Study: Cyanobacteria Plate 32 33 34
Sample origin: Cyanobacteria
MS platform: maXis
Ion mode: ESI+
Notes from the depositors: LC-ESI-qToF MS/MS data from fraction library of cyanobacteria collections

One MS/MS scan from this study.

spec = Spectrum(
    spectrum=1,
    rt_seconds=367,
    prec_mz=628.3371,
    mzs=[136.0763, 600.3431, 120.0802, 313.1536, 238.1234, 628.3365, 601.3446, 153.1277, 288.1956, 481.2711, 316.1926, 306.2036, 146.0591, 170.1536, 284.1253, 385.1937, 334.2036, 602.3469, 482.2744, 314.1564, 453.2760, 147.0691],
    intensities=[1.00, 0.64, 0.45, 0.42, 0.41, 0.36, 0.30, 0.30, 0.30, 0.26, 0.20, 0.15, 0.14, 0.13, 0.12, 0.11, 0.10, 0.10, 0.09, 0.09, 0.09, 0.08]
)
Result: Precursor loses CO to 600.3431. Low-mass fragments fit 153.1277 C10H17O+, 136.0763 C8H10NO+, 120.0802 C8H10N+. Possible markers: 136.0763 (tyrosine immonium), 120.0802 (phenylalanine immonium). Formula: undetermined. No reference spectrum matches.
